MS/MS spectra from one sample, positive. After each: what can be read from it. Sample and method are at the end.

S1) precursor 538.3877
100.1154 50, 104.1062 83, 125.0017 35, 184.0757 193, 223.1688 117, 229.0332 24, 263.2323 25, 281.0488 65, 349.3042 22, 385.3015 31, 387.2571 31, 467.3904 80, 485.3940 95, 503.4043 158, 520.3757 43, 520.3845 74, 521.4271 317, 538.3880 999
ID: The ion is C27H57NO7P+. This scan alone may not settle the call. RT = 174 s

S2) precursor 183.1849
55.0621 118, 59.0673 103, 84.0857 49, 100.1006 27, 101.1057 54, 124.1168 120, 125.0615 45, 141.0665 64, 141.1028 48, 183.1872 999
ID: Tentative composition C11H23N2+. This scan alone may not settle the call. RT = 175 s

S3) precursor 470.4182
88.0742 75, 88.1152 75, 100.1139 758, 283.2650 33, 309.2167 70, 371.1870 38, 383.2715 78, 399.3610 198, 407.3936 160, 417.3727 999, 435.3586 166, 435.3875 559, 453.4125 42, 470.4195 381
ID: The ion is C28H56NO4+. This scan alone may not settle the call. RT = 175 s

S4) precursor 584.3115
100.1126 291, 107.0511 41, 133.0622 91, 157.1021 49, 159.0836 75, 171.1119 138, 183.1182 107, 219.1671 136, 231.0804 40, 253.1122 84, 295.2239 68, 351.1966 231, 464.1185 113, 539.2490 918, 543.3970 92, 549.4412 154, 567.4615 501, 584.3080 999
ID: Low-mass fragments fit 157.1021 C12H13+, 100.1126 C6H14N+. RT = 176 s

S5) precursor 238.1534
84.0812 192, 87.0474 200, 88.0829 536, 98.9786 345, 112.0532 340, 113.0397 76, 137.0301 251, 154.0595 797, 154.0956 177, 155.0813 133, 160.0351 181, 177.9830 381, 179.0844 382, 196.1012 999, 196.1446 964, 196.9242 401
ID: Low-mass fragments fit 84.0812 C5H10N+. RT = 177 s

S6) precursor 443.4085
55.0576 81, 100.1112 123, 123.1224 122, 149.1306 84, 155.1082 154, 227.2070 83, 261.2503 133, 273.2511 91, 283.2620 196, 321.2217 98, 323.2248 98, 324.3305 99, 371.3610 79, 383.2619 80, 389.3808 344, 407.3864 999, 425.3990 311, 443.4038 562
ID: Losses from the precursor: H2O to 425.3990, 2 H2O to 407.3864. RT = 178 s

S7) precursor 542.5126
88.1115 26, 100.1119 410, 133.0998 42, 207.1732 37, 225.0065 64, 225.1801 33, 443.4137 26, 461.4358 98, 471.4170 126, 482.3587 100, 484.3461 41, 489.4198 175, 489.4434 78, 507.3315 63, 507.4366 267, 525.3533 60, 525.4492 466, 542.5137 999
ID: Low-mass fragments fit 100.1119 C6H14N+, 88.1115 C5H14N+. RT = 178 s

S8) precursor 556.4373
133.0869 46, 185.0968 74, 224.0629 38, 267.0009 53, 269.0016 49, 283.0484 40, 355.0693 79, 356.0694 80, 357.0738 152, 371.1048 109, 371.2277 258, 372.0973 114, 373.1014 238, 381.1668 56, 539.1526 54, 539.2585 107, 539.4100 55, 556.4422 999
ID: C28H62NO9+; most likely C28H58O9 as [M+NH4]+. No structure assigned. RT = 179 s

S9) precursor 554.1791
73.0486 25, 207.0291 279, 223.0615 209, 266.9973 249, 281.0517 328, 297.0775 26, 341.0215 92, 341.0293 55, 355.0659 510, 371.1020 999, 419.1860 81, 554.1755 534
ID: Likely siloxane background ion. (p = 0.95). RT = 180 s

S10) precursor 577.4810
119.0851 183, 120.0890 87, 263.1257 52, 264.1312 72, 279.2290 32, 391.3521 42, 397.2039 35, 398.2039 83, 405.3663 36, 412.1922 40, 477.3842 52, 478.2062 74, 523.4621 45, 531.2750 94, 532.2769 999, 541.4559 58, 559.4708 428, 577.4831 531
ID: Tentative composition C36H65O5+. This scan alone may not settle the call. RT = 181 s

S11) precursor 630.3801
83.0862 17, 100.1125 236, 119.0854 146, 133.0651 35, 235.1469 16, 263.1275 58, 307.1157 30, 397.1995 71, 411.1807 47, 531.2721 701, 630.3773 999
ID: Low-mass fragments fit 119.0854 C9H11+, 100.1125 C6H14N+. Ranked ion formulas (unconfirmed): C39H52NO6+ 0.38; C32H57NO9P+ 0.13. RT = 181 s

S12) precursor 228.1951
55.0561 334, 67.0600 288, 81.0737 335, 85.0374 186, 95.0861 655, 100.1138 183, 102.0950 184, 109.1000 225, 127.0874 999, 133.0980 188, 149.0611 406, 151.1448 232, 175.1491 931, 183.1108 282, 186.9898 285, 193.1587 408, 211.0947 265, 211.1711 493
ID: The ion is C13H26NO2+. This scan alone may not settle the call. RT = 183 s

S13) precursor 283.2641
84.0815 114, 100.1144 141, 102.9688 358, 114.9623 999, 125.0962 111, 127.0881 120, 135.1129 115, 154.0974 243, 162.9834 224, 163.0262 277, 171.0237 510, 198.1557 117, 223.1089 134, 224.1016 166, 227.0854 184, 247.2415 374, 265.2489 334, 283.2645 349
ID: Unknown. RT = 184 s

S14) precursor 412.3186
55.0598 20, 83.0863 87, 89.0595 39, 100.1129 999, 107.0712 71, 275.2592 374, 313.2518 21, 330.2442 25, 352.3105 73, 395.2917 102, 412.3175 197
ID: Losses from the precursor: NH3 to 395.2917. Ranked ion formulas (unconfirmed): C22H42N3O4+ 0.60. Top candidate: [M+H]+ of C22H41N3O4. Under C22H42N3O4+: peaks explained: 395.2917 C22H39N2O4+, 275.2592 C16H35O3+, 107.0712 C4H11O3+, 100.1129 C6H14N+, 83.0863 C6H11+. RT = 184 s

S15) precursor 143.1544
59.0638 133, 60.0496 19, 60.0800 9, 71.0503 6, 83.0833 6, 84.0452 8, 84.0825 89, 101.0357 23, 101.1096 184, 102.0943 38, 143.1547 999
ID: Tentative composition C8H19N2+. This spectrum alone may not be enough to confirm it. RT = 185 s

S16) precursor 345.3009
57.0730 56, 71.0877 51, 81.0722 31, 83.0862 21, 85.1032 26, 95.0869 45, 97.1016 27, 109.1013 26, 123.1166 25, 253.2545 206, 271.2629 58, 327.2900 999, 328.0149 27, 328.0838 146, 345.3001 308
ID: Tentatively the lipid MG 17:0 (C20H40O4, [M+H]+). (p = 0.62). RT = 186 s.
Annotated peaks: 345.3001 C20H41O4+ (precursor); 327.2900 C20H39O3+ (loss of H2O); 271.2629 C17H35O2+ (loss of C3H6O2); 253.2545 C17H33O+ (loss of C3H8O3)

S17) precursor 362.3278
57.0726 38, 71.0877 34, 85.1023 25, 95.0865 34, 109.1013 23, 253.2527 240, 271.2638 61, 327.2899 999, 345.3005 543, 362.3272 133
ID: Probably MG 17:0, C20H40O4, as [M+NH4]+. (p = 0.83). RT = 186 s.
Annotated peaks: 362.3272 C20H44NO4+ (precursor); 345.3005 C20H41O4+ (loss of NH3); 327.2899 C20H39O3+ (loss of H2O + NH3); 271.2638 C17H35O2+ (loss of C3H9NO2); 253.2527 C17H33O+

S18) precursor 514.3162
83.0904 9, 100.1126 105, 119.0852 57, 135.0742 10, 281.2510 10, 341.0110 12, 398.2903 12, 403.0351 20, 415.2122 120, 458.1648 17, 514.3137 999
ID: Low-mass fragments fit 119.0852 C9H11+, 100.1126 C6H14N+. Ranked ion formulas (unconfirmed): C30H44NO6+ 0.45. RT = 186 s

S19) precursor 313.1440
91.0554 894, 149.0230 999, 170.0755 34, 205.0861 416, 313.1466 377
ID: Likely Benzyl butyl phthalate, CCCCOC(=O)c1ccccc1C(=O)OCc1ccccc1 or a close isomer (C19H20O4, [M+H]+). (p = 0.81). RT = 188 s.
Annotated peaks: 313.1466 C19H21O4+ (precursor); 205.0861 C12H13O3+; 149.0230 C8H5O3+; 91.0554 C7H7+
Chance of each structure for C19H20O4 [M+H]+: Benzyl butyl phthalate, CCCCOC(=O)c1ccccc1C(=O)OCc1ccccc1: 0.45; other: 0.55

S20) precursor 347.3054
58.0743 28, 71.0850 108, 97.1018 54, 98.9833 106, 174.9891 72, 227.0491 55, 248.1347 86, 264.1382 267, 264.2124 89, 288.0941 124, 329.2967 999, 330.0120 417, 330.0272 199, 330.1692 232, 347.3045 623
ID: Tentative composition C20H44O2P+. This scan alone may not settle the call. RT = 190 s

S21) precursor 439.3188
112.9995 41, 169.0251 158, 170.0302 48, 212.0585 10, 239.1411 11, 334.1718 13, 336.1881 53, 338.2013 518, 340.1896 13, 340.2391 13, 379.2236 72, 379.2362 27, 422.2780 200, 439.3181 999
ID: Tentative composition C22H48O6P+. RT = 190 s

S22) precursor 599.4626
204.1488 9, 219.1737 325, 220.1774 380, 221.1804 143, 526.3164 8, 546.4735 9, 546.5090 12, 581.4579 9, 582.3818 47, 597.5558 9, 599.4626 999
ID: Tentative composition C36H64NaO5+. This ion alone may not settle the call. RT = 191 s

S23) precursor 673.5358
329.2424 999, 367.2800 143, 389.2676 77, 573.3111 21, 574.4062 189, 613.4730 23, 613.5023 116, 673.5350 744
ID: Ranked ion formulas (unconfirmed): C37H73N2O8+ 0.15. RT = 192 s

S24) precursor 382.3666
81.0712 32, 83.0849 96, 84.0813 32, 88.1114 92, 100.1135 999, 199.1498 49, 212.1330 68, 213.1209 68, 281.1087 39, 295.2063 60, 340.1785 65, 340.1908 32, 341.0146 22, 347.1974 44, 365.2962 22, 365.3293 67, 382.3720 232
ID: Tentative composition C24H48NO2+. This scan alone may not settle the call. RT = 198 s

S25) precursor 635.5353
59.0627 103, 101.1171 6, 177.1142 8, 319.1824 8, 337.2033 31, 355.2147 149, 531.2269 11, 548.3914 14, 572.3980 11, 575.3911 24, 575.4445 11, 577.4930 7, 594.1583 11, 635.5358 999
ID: Tentative composition C38H71N2O5+. This ion alone may not settle the call. RT = 200 s

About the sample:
Organism or sample type: Homo sapiens
Clinical group: healthy control
Treatment: rest
Method: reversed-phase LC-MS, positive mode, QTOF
Material: plasma
Title: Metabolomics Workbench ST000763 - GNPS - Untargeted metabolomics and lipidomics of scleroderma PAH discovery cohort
